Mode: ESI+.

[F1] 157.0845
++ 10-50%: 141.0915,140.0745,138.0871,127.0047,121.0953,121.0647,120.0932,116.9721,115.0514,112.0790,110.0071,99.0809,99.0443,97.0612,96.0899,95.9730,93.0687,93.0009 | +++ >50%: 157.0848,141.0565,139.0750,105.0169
Tentative composition C6H14NaO3+. A better scan would help confirm this. It comes off at 1.8 min.

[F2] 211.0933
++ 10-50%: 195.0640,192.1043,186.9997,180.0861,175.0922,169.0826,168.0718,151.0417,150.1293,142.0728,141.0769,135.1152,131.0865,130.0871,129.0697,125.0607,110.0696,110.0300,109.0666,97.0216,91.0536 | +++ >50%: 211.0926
Tentative composition C9H16NaO4+. This spectrum alone may not be enough to confirm it. Some main peaks are unassigned, so the spectrum may be mixed. It comes off at 1.5 min.

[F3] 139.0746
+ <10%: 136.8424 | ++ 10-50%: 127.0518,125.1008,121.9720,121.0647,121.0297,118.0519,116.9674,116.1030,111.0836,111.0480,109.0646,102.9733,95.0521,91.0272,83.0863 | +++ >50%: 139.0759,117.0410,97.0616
Tentative composition C8H11O2+. A better scan would help confirm this. It comes off at 1.8 min.

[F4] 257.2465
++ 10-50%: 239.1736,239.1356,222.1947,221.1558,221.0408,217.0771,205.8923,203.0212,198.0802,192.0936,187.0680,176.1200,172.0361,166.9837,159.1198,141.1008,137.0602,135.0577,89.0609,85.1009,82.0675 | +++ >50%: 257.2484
Tentative composition C16H33O2+. A better scan would help confirm this. Some main peaks are unassigned, so the spectrum may be mixed. It comes off at 1.6 min.

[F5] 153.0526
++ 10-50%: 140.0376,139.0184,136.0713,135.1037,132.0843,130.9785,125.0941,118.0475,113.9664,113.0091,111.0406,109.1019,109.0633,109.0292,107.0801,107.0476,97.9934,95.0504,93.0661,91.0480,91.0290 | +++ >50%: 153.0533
Tentative composition C6H10NaO3+. A better scan would help confirm this. Some main peaks are unassigned, so the spectrum may be mixed. It comes off at 1.4 min.

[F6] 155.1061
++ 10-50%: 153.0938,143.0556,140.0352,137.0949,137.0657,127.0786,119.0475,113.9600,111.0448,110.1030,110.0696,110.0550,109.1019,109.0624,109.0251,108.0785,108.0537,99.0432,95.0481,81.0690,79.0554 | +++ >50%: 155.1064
Tentative composition C9H15O2+. It comes off at 1.6 min.

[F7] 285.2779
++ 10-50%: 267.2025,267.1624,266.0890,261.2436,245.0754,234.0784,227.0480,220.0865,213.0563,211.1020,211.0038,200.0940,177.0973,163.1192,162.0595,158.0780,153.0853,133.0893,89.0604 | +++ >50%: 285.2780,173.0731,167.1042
Tentative composition C18H37O2+. A better scan would help confirm this. Some main peaks are unassigned, so the spectrum may be mixed. It comes off at 1.4 min.

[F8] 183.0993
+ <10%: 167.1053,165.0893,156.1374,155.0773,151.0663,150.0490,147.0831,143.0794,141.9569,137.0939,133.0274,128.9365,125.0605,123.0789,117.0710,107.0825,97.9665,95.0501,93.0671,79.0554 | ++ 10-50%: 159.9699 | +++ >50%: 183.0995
Tentative composition C6H11N6O+. A better scan would help confirm this. It comes off at 1.4 min.

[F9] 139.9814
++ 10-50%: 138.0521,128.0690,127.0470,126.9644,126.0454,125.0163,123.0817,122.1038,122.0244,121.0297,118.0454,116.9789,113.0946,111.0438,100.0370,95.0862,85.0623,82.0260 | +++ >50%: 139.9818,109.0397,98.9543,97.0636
No confident formula. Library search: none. It comes off at 1.8 min.

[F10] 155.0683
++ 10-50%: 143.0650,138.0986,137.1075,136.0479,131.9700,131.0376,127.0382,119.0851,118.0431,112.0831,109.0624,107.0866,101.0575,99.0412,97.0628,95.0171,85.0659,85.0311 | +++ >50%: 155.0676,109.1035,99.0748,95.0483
Tentative composition C6H12NaO3+. This spectrum alone may not be enough to confirm it. Some main peaks are unassigned, so the spectrum may be mixed. It comes off at 1.5 min.

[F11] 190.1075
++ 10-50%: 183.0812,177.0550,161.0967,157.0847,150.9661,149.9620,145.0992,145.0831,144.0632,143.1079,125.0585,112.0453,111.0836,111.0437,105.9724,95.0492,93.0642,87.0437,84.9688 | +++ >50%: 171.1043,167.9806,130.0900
The ion is C8H16NO4+. Some main peaks are unassigned, so the spectrum may be mixed. It comes off at 1.4 min.

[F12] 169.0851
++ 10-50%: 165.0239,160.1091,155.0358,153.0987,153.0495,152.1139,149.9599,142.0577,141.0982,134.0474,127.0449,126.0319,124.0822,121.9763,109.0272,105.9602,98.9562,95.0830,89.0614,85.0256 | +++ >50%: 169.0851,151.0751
The ion is C9H13O3+. A better scan would help confirm this. Some main peaks are unassigned, so the spectrum may be mixed. It comes off at 1.4 min.

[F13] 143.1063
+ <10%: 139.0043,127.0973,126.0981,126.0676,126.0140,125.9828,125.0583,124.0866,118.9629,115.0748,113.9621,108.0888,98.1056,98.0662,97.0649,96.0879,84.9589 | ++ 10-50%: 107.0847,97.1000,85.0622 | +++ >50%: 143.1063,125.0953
C8H15O2+; most likely C8H14O2 as [M+H]+. No structure assigned. Likely class: Lactones. A better scan would help confirm this. (p = 0.76). It comes off at 1.4 min.
Assigned peaks: 143.1063: C8H15O2+ (precursor) | 125.0953: C8H13O+ (loss of H2O) | 115.0748: C6H11O2+ (loss of C2H4) | 107.0847: C8H11+ (loss of 2 H2O) | 97.0649: C6H9O+ (loss of C2H6O)
Possible structures for C8H14O2 [M+H]+ (probability): 0.16 CCCC1CCCC(=O)O1 | 0.07 6,7-dimethyloxepan-2-one, CC1CCCC(=O)OC1C | 0.06 gamma-Octanolactone, CCCCC1CCC(=O)O1 | 0.71 none of these

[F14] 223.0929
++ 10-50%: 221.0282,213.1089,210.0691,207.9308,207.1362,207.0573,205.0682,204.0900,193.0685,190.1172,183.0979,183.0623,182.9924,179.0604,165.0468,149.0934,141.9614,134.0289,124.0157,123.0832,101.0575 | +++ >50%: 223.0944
Tentative composition C10H16NaO4+. A better scan would help confirm this. Some main peaks are unassigned, so the spectrum may be mixed. It comes off at 1.5 min.

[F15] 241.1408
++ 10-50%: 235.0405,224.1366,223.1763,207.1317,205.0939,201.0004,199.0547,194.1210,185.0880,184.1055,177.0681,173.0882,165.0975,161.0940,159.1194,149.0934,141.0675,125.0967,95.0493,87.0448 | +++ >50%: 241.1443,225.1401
Low-mass fragments fit 87.0448 C4H7O2+. No confident formula. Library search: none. It comes off at 1.3 min.

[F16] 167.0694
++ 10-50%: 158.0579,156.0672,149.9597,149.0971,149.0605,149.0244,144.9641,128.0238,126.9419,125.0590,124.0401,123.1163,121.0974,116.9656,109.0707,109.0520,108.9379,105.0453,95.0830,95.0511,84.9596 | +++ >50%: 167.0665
Precursor loses C2H2O to 125.0590. Low-mass fragments fit 124.0401 C6H6NO2+. No confident formula. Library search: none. It comes off at 1.7 min.

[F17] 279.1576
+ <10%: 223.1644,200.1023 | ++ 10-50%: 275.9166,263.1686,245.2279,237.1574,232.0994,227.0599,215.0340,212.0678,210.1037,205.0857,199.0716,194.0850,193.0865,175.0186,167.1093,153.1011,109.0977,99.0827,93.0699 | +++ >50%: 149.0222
The ion is C16H23O4+. A better scan would help confirm this. It comes off at 1.5 min.

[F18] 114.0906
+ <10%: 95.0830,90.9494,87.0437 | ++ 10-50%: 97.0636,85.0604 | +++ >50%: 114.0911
Precursor loses NH3 to 97.0636. No confident formula. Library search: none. It comes off at 1.4 min.

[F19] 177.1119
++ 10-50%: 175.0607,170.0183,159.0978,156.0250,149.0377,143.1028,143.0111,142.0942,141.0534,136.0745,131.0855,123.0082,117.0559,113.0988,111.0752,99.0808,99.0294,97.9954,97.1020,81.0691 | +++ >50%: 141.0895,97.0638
C8H17O4+; most likely C8H16O4 as [M+H]+. No structure assigned. Some main peaks are unassigned, so the spectrum may be mixed. It comes off at 1.3 min.

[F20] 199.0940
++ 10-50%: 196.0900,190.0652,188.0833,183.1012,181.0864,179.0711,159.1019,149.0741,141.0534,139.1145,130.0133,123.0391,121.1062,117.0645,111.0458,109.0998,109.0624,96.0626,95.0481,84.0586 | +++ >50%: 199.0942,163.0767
Tentative composition C8H16NaO4+. Another ion of the same compound would help confirm this. Some main peaks are unassigned, so the spectrum may be mixed. It comes off at 1.4 min.

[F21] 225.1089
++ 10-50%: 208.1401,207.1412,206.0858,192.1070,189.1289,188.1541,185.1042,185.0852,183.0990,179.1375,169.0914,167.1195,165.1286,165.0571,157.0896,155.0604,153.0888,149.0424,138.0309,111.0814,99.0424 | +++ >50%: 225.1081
Tentative composition C10H18NaO4+. A better scan would help confirm this. Some main peaks are unassigned, so the spectrum may be mixed. It comes off at 1.6 min.

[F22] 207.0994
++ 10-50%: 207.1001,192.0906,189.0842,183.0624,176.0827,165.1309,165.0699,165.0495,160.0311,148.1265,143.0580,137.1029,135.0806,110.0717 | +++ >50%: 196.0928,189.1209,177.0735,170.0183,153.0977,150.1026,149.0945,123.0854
Tentative composition C10H16NaO3+. Some main peaks are unassigned, so the spectrum may be mixed. It comes off at 1.4 min.

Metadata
Listed for the study as a whole: Homo sapiens, environmental samples
Instrument: maXis
Preparation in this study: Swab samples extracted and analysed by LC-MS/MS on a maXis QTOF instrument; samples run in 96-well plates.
This injection: material: house floor surface
Study: Amazon skin and environmental samples
Keywords: Amazon, skin, environment
Accession: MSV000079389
